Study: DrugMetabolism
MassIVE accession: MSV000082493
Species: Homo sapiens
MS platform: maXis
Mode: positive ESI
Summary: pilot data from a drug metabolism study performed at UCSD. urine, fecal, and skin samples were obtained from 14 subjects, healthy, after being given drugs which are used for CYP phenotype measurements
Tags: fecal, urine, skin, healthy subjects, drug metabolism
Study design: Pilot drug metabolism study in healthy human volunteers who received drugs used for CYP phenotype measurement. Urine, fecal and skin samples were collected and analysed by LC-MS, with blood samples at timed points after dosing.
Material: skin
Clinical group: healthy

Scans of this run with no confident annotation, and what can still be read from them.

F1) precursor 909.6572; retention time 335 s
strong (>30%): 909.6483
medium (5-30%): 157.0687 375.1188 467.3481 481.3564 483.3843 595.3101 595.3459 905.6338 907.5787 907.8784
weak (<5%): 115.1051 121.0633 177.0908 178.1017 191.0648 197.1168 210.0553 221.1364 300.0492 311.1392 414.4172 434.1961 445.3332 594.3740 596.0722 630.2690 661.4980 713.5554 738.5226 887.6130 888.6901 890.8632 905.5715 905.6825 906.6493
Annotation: Best ion formula, uncertain: C46H94NaO15+. This ion alone may not settle the call.

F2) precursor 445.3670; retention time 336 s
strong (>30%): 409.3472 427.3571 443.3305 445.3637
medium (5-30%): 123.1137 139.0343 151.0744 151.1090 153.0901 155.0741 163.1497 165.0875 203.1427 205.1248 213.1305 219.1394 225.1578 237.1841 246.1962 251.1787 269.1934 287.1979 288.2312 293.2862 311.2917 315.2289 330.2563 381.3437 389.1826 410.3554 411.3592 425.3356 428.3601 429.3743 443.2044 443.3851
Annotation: Best ion formula, uncertain: C29H49O3+.

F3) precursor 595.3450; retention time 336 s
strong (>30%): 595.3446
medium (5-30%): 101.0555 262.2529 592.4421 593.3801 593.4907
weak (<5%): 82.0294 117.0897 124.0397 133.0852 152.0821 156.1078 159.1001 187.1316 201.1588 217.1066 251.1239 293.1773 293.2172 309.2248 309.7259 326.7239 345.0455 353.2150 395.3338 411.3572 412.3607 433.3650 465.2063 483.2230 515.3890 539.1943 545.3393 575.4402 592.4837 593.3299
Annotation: Best ion formula, uncertain: C30H52NaO10+. This ion alone may not settle the call.

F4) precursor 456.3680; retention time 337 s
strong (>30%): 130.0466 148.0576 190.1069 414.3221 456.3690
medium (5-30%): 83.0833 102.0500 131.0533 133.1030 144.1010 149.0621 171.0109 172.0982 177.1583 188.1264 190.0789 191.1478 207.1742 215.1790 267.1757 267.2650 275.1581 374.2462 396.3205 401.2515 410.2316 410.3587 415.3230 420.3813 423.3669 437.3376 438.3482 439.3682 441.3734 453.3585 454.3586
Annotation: C26H50NO5+; most likely C26H49NO5 as [M+H]+. No structure assigned.

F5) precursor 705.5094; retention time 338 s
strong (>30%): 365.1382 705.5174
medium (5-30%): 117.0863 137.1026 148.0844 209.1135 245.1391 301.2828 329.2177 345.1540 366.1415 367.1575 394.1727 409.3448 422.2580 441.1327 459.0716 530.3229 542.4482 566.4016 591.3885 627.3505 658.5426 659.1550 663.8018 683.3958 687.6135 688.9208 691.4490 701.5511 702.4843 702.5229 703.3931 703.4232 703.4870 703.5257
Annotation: Best ion formula, uncertain: C36H74NaO11+. This ion alone may not settle the call.

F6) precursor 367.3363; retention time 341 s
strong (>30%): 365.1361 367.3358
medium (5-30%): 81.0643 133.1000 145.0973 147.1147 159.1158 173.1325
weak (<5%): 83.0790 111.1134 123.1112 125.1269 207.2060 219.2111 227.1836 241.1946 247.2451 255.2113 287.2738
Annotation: Best ion formula, uncertain: C27H43+.

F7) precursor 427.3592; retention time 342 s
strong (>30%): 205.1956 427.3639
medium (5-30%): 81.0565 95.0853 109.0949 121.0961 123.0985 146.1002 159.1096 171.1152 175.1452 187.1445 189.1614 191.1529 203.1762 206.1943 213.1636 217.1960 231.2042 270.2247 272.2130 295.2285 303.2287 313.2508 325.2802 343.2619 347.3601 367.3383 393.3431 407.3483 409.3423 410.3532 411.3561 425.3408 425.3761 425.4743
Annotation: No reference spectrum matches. Candidate ion formulas, none certain: C29H47O2+ (score 0.29, explains 43%). Neutral losses: HF to 407.3483, C2H4O2 to 367.3383. Small ions: 95.0853 C7H11+.

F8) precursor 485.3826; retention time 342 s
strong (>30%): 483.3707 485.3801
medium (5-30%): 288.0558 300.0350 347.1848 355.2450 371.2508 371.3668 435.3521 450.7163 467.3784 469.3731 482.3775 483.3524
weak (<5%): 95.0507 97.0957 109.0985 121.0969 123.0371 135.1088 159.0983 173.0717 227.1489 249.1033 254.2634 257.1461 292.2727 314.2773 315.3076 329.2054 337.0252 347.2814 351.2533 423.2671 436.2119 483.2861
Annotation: The ion is C26H54NaO6+. This ion alone may not settle the call.

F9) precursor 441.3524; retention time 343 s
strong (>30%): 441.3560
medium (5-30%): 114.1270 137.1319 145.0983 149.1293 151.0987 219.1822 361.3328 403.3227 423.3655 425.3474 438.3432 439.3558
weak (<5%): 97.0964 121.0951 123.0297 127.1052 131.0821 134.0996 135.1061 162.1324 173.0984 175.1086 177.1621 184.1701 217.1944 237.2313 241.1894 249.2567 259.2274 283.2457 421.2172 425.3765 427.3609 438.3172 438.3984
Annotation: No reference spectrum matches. Formula: undetermined. Small ions: 121.0951 C4H13N2O2+, 114.1270 C7H16N+.

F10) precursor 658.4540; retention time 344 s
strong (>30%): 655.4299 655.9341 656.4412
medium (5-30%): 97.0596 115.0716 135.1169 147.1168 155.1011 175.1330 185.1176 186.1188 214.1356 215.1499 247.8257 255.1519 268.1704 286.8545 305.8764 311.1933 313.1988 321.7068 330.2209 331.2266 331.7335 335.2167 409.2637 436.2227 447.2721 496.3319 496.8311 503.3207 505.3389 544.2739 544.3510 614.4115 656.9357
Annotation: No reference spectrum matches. Formula: undetermined. Small ions: 147.1168 C11H15+, 135.1169 C10H15+.

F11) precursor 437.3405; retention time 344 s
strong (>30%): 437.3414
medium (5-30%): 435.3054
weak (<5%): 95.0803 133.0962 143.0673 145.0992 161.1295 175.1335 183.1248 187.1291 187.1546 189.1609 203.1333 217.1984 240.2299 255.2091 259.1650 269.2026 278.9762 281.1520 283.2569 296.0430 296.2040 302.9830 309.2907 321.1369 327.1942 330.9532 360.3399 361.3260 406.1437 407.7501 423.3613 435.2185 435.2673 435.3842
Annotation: Best ion formula, uncertain: C30H45O2+. This scan alone may not settle the call.

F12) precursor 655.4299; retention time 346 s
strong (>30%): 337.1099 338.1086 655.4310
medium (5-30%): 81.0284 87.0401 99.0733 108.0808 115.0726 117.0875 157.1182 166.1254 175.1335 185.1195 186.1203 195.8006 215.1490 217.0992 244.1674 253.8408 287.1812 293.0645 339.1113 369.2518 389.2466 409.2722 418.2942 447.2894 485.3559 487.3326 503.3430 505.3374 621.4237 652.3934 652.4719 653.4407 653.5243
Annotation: Best ion formula, uncertain: C36H65KNaO6+. This ion alone may not settle the call.

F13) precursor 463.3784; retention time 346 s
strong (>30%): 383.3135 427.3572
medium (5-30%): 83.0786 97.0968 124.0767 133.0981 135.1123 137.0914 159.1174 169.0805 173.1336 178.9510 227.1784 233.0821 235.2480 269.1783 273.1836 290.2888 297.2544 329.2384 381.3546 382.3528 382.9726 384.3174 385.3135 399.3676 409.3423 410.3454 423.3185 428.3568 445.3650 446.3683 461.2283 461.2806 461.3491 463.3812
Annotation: Best ion formula, uncertain: C29H51O4+. This scan alone may not settle the call.

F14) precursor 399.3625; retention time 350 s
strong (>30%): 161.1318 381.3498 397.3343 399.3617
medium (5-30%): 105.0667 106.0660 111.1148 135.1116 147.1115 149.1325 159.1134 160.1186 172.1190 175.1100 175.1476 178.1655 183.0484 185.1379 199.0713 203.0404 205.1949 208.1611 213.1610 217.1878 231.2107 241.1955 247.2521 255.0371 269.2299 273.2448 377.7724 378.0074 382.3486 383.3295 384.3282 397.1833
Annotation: The ion is C28H47O+.

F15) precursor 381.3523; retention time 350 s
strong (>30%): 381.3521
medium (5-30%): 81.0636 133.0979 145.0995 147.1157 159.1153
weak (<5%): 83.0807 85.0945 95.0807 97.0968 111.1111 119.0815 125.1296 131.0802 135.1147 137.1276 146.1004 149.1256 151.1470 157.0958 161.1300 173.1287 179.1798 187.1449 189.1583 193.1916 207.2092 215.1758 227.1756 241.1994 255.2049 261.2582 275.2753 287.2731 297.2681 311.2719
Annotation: The ion is C28H45+.

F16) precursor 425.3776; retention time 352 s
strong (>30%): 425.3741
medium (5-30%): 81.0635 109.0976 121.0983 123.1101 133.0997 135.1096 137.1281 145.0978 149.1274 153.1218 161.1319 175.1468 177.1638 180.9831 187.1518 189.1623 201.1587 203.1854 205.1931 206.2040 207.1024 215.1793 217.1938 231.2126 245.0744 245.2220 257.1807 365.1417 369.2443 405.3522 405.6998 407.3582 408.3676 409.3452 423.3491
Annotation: Best ion formula, uncertain: C30H49O+.
